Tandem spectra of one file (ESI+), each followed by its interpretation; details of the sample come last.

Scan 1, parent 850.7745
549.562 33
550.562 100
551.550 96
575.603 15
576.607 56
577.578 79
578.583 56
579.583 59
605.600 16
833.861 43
Tentative composition C53H102NO6+. The selected precursor is its M+2 isotope peak. RT = 1664 s

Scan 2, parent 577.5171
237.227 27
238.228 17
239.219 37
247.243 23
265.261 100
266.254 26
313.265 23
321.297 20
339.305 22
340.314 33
The ion is C37H69O4+. A better scan would help confirm this. RT = 1667 s

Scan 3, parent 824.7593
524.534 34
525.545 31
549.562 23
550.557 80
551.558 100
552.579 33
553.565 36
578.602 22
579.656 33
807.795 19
Tentative composition C51H100NO6+. The selected precursor is its M+2 isotope peak. RT = 1667 s

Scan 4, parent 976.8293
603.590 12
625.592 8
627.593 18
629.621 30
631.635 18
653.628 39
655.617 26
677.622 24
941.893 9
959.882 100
Tentative composition C63H110NO6+. RT = 1673 s

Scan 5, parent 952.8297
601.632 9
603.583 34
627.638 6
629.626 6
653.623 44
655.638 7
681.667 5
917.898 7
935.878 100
Tentative composition C61H110NO6+. A better scan would help confirm this. Much of the strong signal is not assigned to this ion. RT = 1679 s

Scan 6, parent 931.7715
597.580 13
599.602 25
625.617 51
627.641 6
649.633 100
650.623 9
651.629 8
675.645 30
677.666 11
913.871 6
The ion is C59H104NaO6+. A better scan would help confirm this. RT = 1683 s

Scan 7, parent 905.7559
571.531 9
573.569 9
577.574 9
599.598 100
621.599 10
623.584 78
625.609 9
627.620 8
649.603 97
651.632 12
The ion is C57H102NaO6+. A better scan would help confirm this. RT = 1684 s

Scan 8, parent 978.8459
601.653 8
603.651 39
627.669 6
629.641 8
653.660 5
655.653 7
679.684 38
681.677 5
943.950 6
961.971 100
Tentative composition C63H112NO6+. A better scan would help confirm this. Much of the strong signal is not assigned to this ion. RT = 1688 s

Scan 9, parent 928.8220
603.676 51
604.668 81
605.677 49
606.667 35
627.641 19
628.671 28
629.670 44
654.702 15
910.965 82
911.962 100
The ion is C59H108NO6+. The selected precursor is its M+2 isotope peak. RT = 1690 s

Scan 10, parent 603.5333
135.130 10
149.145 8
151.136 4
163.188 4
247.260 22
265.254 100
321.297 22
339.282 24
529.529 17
Tentative composition C39H71O4+. Estimated probability 0.80. RT = 1692 s.
Peaks: 265.254 C18H33O+

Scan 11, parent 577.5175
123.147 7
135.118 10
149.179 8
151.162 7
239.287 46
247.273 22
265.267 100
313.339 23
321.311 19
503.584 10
The ion is C37H69O4+. A better scan would help confirm this. RT = 1694 s

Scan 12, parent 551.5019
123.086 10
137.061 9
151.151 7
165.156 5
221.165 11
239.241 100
Tentative composition C35H67O4+. A better scan would help confirm this. RT = 1696 s

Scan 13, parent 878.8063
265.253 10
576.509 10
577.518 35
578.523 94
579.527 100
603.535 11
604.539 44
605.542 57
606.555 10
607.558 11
The ion is C55H106NO6+. The selected precursor is its M+2 isotope peak. RT = 1700 s

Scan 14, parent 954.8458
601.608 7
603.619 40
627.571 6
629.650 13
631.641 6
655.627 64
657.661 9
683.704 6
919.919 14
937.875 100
Tentative composition C61H112NO6+. RT = 1702 s

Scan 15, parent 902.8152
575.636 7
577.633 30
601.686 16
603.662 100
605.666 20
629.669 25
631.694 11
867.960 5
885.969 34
The ion is C57H108NO6+. A better scan would help confirm this. RT = 1704 s

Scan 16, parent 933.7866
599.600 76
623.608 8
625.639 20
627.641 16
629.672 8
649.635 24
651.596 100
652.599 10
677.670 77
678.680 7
Tentative composition C59H106NaO6+. A better scan would help confirm this. RT = 1707 s

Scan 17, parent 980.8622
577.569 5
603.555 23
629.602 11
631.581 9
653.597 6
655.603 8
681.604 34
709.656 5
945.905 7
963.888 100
Tentative composition C63H114NO6+. Much of the strong signal is not assigned to this ion. RT = 1710 s

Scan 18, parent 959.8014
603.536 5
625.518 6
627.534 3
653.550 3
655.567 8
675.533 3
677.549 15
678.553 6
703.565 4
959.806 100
Tentative composition C61H108NaO6+. RT = 1712 s.
Peaks: 959.806 C61H108NaO6+ (precursor); 703.565 C45H76NaO4+; 675.533 C43H72NaO4+; 655.567 C43H75O4+; 603.536 C39H71O4+

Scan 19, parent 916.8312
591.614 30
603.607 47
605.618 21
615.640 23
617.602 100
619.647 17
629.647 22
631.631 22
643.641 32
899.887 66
Tentative composition C58H110NO6+. RT = 1719 s

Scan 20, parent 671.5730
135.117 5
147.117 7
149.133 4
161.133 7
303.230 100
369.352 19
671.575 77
A weak lead: CE 18:2, C45H76O2, [M+Na]+. Estimated probability 0.58. RT = 1720 s.
Peaks: 671.575 C45H76NaO2+ (precursor); 369.352 C27H45+; 303.230 C18H32NaO2+; 161.133 C12H17+; 149.133 C11H17+; 147.117 C11H15+; 135.117 C10H15+

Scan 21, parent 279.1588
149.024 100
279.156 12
Likely formula C16H22O4 ([M+H]+, ion C16H23O4+). Estimated probability 0.89. RT = 1721 s.
Peaks: 149.024 C8H5O3+ loss of C8H18O
Ranked candidates for C16H22O4 [M+H]+: Diisobutyl phthalate, CC(C)COC(=O)c1ccccc1C(=O)OCC(C)C: 28%; Dibutyl phthalate, CCCCOC(=O)c1ccccc1C(=O)OCCCC: 7%; Octyl hydrogen phthalate, CCCCCCCCOC(=O)c1ccccc1C(=O)O: 6%; MEHP, CCCCC(CC)COC(=O)c1ccccc1C(=O)O: 5%; other: 54%

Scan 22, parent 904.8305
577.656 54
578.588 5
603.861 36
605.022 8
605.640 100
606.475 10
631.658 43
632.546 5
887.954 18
Tentative composition C57H110NO6+. RT = 1723 s

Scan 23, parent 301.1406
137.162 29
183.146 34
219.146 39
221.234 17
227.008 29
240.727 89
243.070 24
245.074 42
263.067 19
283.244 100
The ion is C16H22NaO4+. Another ion of the same compound would help confirm this. Much of the strong signal is not assigned to this ion. RT = 1725 s

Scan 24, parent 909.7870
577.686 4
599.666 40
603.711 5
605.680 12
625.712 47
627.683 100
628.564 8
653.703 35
The ion is C57H106NaO6+. A better scan would help confirm this. RT = 1725 s

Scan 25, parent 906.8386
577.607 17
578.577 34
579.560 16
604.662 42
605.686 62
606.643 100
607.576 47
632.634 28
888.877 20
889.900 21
The ion is C57H110NO6+. The selected precursor is its M+2 isotope peak. RT = 1726 s

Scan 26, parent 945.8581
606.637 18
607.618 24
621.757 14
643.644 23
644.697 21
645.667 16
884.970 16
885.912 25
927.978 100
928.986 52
Tentative composition C59H113N2O6+. Another ion of the same compound would help confirm this. Much of the strong signal is not assigned to this ion. RT = 1729 s

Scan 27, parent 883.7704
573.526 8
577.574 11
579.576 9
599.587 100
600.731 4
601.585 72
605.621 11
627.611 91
The ion is C55H104NaO6+. A better scan would help confirm this. RT = 1733 s

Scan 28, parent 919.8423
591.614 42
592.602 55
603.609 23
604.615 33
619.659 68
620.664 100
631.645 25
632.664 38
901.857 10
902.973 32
Tentative composition C57H111N2O6+. Another ion of the same compound would help confirm this. RT = 1734 s

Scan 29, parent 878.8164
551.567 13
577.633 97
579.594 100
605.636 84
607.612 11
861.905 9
The ion is C55H108NO6+. A better scan would help confirm this. RT = 1737 s

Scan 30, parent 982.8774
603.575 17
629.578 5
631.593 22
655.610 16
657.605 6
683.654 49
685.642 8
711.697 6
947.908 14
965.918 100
Tentative composition C63H116NO6+. Much of the strong signal is not assigned to this ion. RT = 1738 s

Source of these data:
Species: Homo sapiens
Acquired on: LTQ Orbitrap Velos
Preparation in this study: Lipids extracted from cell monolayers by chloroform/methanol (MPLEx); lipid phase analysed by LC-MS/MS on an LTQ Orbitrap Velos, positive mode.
Extract: chloroform/methanol lipid phase (MPLEx)
Treatment: mock infection (no virus)
Material: hepatocarcinoma cell line cells
Method: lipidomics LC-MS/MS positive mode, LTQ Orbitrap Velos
Time: 8 h
Dataset: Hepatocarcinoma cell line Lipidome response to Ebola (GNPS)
Tags: omics, lipidomics, Ebola
